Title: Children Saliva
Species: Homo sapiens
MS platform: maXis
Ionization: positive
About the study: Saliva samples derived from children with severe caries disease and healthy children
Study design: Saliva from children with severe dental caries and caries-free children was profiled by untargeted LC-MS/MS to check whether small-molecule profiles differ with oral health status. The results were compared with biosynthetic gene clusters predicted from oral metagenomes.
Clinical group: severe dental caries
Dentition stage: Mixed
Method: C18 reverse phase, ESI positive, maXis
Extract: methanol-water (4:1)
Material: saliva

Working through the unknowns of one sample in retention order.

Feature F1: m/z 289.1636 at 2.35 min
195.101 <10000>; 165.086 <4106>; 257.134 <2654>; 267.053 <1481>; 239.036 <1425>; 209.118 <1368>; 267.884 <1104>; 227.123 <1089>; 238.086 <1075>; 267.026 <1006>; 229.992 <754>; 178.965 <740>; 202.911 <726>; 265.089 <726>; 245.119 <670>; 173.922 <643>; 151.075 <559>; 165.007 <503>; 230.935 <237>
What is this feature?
[M+H]+ of C10H20N6O4, probably COCN(CO)c1nc(N)nc(N(COC)COC)n1. (p = 0.72).
Possible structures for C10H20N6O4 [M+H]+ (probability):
- COCN(CO)c1nc(N)nc(N(COC)COC)n1 (0.72)
- other (0.28)
Peak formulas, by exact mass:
- 257.134 C9H17N6O3+
- 195.101 C9H13N3O2+•
- 165.086 C5H13N2O4+

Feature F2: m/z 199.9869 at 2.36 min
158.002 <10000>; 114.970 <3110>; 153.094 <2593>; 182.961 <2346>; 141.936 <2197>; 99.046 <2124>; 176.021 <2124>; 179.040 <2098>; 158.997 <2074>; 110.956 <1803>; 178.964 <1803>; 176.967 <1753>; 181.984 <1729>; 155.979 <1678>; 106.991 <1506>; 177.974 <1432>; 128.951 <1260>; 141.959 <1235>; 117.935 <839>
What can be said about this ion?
Reads as inorganic or metal-containing ion. A better scan would help confirm this. (p = 0.60)

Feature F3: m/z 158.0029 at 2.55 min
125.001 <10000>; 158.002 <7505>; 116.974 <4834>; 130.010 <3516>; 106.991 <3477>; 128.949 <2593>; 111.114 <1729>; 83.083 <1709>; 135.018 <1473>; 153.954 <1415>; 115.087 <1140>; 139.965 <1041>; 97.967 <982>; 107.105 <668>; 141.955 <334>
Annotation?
Reads as inorganic or metal-containing ion. A better scan would help confirm this. (p = 0.70)

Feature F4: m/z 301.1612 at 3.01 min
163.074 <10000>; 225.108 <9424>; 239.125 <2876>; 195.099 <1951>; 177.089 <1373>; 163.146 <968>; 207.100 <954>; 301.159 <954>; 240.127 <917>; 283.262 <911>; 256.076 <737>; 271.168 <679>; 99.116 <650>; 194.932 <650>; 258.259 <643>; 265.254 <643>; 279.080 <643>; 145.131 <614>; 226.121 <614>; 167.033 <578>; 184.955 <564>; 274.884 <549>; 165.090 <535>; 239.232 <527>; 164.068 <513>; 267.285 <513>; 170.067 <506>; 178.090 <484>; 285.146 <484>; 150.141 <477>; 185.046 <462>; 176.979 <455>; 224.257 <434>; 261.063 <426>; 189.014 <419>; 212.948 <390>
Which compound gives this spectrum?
Likely formula C11H20N6O4 ([M+H]+, ion C11H21N6O4+). (p = 0.85).
Peak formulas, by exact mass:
- 301.159 C11H21N6O4+ (precursor)
- 239.125 C9H15N6O2+
- 225.108 C8H13N6O2+
- 195.099 C7H11N6O+
- 177.089 C9H11N3O+•
- 170.067 C5H8N5O2+
- 164.068 C4H10N3O4+
- 99.116 C7H15+

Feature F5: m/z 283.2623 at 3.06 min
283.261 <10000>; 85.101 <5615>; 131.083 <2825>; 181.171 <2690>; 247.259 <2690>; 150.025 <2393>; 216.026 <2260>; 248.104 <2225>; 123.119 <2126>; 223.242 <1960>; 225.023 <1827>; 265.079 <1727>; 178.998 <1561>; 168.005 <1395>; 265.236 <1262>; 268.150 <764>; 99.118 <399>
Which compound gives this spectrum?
Neutral losses: C2H4O2 to 223.242. Fragments with one fitting formula: 85.101 C6H13+.

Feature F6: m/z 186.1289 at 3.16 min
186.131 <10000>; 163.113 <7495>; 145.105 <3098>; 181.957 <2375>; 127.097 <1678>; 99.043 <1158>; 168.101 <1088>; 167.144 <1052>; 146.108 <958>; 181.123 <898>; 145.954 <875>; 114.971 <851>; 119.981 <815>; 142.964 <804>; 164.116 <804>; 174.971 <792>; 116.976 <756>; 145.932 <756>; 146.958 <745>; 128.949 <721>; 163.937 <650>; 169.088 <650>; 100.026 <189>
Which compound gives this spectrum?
No annotation.

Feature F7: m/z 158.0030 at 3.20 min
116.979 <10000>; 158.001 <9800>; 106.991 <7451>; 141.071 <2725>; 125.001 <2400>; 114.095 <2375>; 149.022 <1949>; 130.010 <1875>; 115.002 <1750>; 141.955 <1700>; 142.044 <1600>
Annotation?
Reads as inorganic or metal-containing ion. A better scan would help confirm this. (p = 0.51)

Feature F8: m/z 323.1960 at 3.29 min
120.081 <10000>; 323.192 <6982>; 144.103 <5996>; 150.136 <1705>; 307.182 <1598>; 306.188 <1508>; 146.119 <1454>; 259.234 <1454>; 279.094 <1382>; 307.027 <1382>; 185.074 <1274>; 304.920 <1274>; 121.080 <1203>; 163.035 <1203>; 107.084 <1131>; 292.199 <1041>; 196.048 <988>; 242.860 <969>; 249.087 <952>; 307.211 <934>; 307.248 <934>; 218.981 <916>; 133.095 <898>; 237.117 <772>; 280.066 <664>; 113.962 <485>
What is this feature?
Fragments with one fitting formula: 144.103 C7H14NO2+, 120.081 C8H10N+. Possible markers: 120.081 (phenylalanine immonium).

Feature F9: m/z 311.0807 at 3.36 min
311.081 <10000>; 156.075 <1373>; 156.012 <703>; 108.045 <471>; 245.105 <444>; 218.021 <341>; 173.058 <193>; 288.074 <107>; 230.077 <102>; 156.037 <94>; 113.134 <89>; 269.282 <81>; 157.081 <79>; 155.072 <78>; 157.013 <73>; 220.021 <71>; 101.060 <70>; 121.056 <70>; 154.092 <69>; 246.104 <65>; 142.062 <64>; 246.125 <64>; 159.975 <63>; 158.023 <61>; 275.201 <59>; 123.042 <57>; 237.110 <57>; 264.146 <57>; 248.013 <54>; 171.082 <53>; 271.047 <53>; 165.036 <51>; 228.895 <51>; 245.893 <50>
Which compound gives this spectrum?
The ion is C12H15N4O4S+. A better scan would help confirm this.

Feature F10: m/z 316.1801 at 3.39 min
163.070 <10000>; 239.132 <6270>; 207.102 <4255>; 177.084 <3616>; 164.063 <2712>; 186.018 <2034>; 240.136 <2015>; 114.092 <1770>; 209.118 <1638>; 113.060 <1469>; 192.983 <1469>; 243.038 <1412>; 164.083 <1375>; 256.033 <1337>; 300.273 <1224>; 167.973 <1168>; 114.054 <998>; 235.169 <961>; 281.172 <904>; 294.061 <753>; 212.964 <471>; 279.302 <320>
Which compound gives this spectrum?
Fragments with one fitting formula: 114.092 C6H12NO+, 114.054 C5H8NO2+.

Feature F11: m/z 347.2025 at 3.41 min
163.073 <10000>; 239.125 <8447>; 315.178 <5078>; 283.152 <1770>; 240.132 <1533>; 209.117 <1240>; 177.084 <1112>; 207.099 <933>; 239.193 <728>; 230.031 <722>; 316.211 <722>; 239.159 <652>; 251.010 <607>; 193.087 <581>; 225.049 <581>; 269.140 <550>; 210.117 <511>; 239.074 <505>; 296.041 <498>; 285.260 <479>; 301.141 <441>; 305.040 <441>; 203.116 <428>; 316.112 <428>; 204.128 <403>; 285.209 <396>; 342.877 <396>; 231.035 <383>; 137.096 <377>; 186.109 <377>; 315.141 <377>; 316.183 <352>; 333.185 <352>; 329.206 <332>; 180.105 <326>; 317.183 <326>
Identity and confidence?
[M+H]+ of C13H26N6O5; best candidate, uncertain: COCNc1nc(N(COC)COC)nc(N(COC)COC)n1. (p = 0.64).
Possible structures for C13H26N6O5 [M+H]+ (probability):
- COCNc1nc(N(COC)COC)nc(N(COC)COC)n1 (0.64)
- other (0.36)
Peak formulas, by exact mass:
- 315.178 C12H23N6O4+
- 283.152 C11H19N6O3+
- 240.132 C9H16N6O2+•
- 239.159 C9H23N2O5+
- 239.125 C11H17N3O3+•
- 163.073 C6H7N6+

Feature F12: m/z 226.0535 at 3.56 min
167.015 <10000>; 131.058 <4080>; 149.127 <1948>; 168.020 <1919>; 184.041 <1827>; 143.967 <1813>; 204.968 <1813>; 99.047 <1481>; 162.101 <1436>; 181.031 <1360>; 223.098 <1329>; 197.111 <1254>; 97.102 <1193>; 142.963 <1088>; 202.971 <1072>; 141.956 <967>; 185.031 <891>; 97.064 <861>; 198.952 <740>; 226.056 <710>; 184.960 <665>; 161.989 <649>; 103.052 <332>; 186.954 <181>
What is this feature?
Best ion formula, uncertain: C10H12NO3S+.

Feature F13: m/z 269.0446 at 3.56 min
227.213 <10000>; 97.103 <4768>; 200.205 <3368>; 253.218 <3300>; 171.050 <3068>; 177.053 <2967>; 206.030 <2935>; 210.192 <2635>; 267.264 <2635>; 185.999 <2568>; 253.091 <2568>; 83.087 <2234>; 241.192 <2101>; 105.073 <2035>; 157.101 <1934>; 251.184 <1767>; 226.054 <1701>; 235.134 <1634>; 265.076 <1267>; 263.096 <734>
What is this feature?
Fragments with one fitting formula: 83.087 C6H11+.

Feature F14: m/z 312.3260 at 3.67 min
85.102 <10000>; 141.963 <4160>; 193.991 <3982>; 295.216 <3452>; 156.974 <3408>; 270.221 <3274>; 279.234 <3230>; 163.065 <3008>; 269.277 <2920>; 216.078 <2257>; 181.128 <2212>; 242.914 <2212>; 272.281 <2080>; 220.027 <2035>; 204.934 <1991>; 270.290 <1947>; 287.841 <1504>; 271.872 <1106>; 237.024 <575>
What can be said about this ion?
Best ion formula, uncertain: C20H42NO+. Some main peaks are unassigned, so the spectrum may be mixed.

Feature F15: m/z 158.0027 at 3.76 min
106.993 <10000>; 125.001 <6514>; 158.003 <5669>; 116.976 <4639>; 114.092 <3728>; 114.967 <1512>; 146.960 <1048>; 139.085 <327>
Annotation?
Reads as inorganic or metal-containing ion. A better scan would help confirm this. (p = 0.73)

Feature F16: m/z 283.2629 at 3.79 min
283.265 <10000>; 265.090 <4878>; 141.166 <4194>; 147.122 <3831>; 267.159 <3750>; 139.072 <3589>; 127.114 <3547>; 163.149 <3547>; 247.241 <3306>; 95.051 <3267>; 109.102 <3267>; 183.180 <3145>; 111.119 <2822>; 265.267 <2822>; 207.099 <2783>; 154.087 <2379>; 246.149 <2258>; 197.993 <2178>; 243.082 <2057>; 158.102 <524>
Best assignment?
Neutral losses: 2 H2O to 247.241. Fragments with one fitting formula: 109.102 C8H13+.
